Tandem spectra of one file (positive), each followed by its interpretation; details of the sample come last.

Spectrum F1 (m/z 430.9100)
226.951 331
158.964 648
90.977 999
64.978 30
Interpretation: Likely inorganic or metal-containing ion. It comes off at 7.2 min.

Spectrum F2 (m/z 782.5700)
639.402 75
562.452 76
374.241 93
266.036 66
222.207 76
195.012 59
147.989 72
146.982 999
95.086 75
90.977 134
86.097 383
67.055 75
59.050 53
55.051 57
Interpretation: Likely the lipid PC 34:1 (C42H82NO8P, [M+Na]+). This scan alone may not settle the call. It comes off at 7.1 min.
Peaks: 639.402 = C33H61NaO8P+; 374.241 = C17H38NNaO4P+; 146.982 = C2H5NaO4P+; 95.086 = C7H11+; 86.097 = C5H12N+; 67.055 = C5H7+; 59.050 = C3H7O+

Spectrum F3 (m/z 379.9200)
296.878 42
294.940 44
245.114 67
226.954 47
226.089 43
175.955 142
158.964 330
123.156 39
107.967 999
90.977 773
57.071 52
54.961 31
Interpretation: Likely inorganic or metal-containing ion. It comes off at 7.0 min.

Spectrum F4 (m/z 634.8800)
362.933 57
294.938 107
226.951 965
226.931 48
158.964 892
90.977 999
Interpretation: Likely inorganic or metal-containing ion. It comes off at 7.0 min.

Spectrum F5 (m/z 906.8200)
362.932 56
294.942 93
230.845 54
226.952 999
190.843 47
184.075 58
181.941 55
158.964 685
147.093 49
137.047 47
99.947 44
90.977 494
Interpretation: Likely salt cluster ion: C13H9O22F6Na12+. This scan alone may not settle the call. It comes off at 7.0 min.

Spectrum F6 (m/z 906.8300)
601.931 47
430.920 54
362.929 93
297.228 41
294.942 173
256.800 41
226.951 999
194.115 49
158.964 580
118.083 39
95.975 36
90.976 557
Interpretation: Likely salt cluster ion: C13H9O22F6Na12+. This scan alone may not settle the call. It comes off at 7.2 min.

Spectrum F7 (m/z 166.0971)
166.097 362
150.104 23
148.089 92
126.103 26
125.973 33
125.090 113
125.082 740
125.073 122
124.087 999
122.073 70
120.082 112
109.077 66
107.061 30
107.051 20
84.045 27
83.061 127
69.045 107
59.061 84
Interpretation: Likely formula C8H11N3O ([M+H]+, ion C8H12N3O+). It comes off at 7.2 min.
Chance of each structure for C8H11N3O [M+H]+: N-(2,5-dimethylpyrimidin-4-yl)acetamide, CC(=O)Nc1nc(C)ncc1C (in silico) (0.09); CC(=O)Nc1cnc(C)nc1C (in silico) (0.04); CC(=O)Nc1nc(C)cnc1C (in silico) (0.04); none of these (0.83)
Peaks: 166.097 = C8H12N3O+ (precursor); 124.087 = C6H10N3+ (loss of C2H2O); 109.077 = C6H9N2+ (loss of C2H3NO); 83.061 = C4H7N2+ (loss of C4H5NO); 69.045 = C3H5N2+ (loss of C5H7NO); 59.061 = C2H7N2+

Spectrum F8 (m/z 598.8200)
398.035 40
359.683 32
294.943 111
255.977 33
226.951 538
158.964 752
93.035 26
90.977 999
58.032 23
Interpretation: Likely inorganic or metal-containing ion. It comes off at 7.0 min.

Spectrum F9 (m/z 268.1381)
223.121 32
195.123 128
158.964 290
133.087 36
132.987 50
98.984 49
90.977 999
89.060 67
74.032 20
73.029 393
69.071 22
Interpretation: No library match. Formula: undetermined. Small ions: 89.060 C4H9O2+, 73.029 C3H5O2+. It comes off at 7.1 min.

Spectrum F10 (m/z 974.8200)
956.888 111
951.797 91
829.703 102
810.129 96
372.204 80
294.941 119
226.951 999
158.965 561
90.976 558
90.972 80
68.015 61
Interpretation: Likely salt cluster ion: C14H10O24F6Na13+. This scan alone may not settle the call. It comes off at 7.1 min.

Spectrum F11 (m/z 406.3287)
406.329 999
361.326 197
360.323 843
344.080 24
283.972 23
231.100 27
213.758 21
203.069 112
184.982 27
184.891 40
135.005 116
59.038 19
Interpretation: [M+H]+ of C25H43NO3; a weak lead is 2-(hexadecylamino)-3-(4-hydroxyphenyl)propanoic acid, CCCCCCCCCCCCCCCCNC(Cc1ccc(O)cc1)C(=O)O or something close to it. This scan alone may not settle the call. It comes off at 7.1 min.
Chance of each structure for C25H43NO3 [M+H]+: 2-(hexadecylamino)-3-(4-hydroxyphenyl)propanoic acid, CCCCCCCCCCCCCCCCNC(Cc1ccc(O)cc1)C(=O)O (0.54); 2-amino-3-(4-hexadecoxyphenyl)propanoic acid, CCCCCCCCCCCCCCCCOc1ccc(CC(N)C(=O)O)cc1 (0.03); none of these (0.43)
Peaks: 406.329 = C25H44NO3+ (precursor); 360.323 = C24H42NO+ (loss of CH2O2)

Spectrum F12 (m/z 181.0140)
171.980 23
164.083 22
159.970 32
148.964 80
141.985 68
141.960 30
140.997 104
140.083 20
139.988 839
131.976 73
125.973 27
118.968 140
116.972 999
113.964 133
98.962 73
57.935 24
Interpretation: Likely inorganic or metal-containing ion. It comes off at 7.2 min.

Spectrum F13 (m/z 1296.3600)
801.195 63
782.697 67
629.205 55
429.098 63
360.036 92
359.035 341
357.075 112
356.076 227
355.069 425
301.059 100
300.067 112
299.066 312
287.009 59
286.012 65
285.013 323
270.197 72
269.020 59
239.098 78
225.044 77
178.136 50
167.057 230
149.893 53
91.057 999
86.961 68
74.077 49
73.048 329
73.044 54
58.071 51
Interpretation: Likely siloxane background ion. This scan alone may not settle the call. It comes off at 7.1 min.

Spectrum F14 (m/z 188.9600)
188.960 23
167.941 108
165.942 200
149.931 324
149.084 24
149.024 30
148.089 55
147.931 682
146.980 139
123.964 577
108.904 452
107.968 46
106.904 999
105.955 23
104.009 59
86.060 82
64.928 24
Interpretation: Likely inorganic or metal-containing ion. It comes off at 7.1 min.

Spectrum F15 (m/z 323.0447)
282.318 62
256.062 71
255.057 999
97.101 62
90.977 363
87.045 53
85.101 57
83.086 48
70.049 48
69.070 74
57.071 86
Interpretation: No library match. Formula: undetermined. Small ions: 97.101 C7H13+, 87.045 C4H7O2+, 85.101 C6H13+, 69.070 C5H9+, 57.071 C4H9+. It comes off at 7.0 min.

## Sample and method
Source: Homo sapiens
Acquired on: Q Exactive
Preparation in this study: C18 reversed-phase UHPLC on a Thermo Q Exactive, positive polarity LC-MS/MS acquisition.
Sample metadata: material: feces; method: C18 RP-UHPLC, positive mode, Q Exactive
Dataset: ONR HumanStudy
Repository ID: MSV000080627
